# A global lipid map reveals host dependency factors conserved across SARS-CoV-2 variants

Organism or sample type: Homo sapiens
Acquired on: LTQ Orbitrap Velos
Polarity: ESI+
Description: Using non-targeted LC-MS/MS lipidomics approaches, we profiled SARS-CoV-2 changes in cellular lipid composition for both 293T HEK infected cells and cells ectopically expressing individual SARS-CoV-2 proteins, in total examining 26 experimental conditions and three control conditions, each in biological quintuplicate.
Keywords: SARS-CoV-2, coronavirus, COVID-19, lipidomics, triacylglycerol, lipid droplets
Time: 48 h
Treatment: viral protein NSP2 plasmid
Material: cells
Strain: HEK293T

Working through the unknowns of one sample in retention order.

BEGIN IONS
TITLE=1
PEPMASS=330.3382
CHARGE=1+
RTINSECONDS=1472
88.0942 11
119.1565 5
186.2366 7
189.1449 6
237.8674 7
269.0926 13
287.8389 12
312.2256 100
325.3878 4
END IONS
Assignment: Best ion formula, uncertain: C20H44NO2+. Some main peaks are unassigned, so the spectrum may be mixed.

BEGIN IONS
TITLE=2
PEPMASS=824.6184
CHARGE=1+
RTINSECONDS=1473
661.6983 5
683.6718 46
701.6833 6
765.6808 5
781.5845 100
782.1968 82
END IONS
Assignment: Composition C45H88NNaO8P+; not identified further. A better scan would help confirm this. Some main peaks are unassigned, so the spectrum may be mixed.

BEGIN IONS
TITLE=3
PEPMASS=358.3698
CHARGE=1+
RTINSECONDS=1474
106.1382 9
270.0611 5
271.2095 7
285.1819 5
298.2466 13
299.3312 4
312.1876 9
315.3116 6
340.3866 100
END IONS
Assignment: Composition C22H48NO2+; not identified further. Some main peaks are unassigned, so the spectrum may be mixed.

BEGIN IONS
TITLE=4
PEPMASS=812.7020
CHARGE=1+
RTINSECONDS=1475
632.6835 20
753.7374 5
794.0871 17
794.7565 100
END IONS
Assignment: Best ion formula, uncertain: C48H94NO8+. A better scan would help confirm this. Some main peaks are unassigned, so the spectrum may be mixed.

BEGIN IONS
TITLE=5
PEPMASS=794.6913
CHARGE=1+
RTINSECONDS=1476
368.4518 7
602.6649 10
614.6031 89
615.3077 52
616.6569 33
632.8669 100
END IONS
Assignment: Composition C48H92NO7+; not identified further. A better scan would help confirm this. Some main peaks are unassigned, so the spectrum may be mixed.

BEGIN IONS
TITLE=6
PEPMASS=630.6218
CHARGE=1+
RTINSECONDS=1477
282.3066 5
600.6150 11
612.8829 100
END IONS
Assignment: Composition C42H80NO2+; not identified further. A better scan would help confirm this. Some main peaks are unassigned, so the spectrum may be mixed.

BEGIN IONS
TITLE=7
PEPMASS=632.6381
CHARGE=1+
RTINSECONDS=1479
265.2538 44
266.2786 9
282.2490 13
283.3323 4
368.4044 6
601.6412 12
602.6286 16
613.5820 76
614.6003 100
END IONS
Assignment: Composition C42H82NO2+; not identified further. A better scan would help confirm this.

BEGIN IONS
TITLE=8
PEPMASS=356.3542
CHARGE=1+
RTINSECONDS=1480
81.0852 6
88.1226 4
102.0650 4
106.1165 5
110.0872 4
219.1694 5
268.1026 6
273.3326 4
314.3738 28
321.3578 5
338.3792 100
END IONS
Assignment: Best ion formula, uncertain: C22H46NO2+. Some main peaks are unassigned, so the spectrum may be mixed.

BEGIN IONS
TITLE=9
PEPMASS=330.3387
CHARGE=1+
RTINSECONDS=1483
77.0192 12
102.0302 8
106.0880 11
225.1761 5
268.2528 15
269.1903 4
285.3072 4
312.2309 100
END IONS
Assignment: Best ion formula, uncertain: C20H44NO2+. A better scan would help confirm this. Some main peaks are unassigned, so the spectrum may be mixed.

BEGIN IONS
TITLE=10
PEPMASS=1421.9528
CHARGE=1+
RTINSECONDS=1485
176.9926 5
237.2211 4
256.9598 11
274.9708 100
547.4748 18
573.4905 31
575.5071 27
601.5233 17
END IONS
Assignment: Tentatively the lipid CL 68:5 (C77H140O17P2, [M+Na]+). This ion alone may not settle the call.
Peak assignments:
  176.9926: C3H7NaO5P+
  237.2211: C14H30NaO+
  256.9598: C3H8NaO8P2+
  274.9708: C3H10NaO9P2+

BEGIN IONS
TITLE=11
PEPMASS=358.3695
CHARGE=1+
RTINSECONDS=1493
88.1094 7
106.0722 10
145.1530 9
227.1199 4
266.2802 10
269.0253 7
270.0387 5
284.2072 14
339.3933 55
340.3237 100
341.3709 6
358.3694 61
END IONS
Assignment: Best ion formula, uncertain: C22H48NO2+.

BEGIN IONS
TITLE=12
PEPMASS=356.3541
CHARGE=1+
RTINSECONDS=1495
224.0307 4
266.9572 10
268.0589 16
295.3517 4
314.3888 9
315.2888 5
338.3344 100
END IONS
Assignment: Composition C22H46NO2+; not identified further. Some main peaks are unassigned, so the spectrum may be mixed.

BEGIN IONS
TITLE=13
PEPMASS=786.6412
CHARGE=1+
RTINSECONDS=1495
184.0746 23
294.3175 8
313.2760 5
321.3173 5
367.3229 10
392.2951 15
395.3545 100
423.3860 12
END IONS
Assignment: Tentatively the lipid PE O-40:2 (C45H88NO7P, [M+H]+).
Peak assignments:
  184.0746: C5H15NO4P+
  294.3175: C20H40N+
  313.2760: C19H37O3+
  321.3173: C22H41O+
  367.3229: C23H43O3+
  392.2951: C20H43NO4P+
  395.3545: C25H47O3+
  423.3860: C27H51O3+

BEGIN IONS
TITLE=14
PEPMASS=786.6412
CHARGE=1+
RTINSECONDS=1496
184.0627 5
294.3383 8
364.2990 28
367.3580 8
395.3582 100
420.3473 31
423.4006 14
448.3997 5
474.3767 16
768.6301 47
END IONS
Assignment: Composition C45H89NO7P+; not identified further. Class: Glycerophospholipids. A better scan would help confirm this.
Peak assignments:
  364.2990: C19H43NO3P+
  367.3580: C24H47O2+
  395.3582: C28H45N+•
  423.4006: C31H51+
  768.6301: C45H87NO6P+

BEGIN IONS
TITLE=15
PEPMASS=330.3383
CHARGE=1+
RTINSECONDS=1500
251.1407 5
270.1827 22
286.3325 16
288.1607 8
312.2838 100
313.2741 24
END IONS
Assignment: Best ion formula, uncertain: C20H44NO2+. Some main peaks are unassigned, so the spectrum may be mixed.

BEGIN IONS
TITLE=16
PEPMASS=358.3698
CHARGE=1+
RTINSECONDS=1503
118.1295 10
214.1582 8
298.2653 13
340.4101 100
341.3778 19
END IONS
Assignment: Best ion formula, uncertain: C22H48NO2+.

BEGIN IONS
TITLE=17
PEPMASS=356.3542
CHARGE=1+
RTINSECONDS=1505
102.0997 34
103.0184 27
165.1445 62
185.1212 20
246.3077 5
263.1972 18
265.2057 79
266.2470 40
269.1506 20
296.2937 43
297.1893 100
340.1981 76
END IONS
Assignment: Best ion formula, uncertain: C22H46NO2+. Some main peaks are unassigned, so the spectrum may be mixed.

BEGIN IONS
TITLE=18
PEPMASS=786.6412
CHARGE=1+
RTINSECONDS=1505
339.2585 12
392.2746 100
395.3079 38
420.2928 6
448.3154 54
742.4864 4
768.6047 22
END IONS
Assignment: Best ion formula, uncertain: C45H89NO7P+.
Peak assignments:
  339.2585: C23H33NO+•
  768.6047: C45H85O7P+•

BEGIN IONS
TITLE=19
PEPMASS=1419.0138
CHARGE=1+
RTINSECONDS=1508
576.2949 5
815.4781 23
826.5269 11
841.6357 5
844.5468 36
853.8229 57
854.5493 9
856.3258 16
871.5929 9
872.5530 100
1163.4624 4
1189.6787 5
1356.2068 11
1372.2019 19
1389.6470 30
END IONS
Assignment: Best ion formula, uncertain: C77H146NO17P2+. A better scan would help confirm this. Some main peaks are unassigned, so the spectrum may be mixed.

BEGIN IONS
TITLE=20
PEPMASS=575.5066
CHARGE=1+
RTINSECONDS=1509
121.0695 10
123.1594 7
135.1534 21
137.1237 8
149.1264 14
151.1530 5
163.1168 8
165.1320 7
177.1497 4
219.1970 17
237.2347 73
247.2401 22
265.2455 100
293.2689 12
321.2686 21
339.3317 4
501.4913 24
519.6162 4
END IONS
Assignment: Best ion formula, uncertain: C37H67O4+. A better scan would help confirm this. Some main peaks are unassigned, so the spectrum may be mixed.

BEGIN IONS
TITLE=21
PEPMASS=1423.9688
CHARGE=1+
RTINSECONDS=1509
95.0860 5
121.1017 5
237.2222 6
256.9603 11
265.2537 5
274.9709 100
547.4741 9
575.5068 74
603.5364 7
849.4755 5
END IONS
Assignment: Tentatively the lipid CL 68:4 (C77H142O17P2, [M+Na]+).
Peak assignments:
  95.0860: C7H11+
  121.1017: C9H13+
  237.2222: C16H29O+
  256.9603: C3H8NaO8P2+
  265.2537: C18H33O+
  274.9709: C3H10NaO9P2+

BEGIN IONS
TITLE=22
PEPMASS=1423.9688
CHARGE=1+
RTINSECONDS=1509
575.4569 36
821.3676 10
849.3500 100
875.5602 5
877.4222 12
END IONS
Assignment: Best ion formula, uncertain: C77H142NaO17P2+. A better scan would help confirm this. Some main peaks are unassigned, so the spectrum may be mixed.
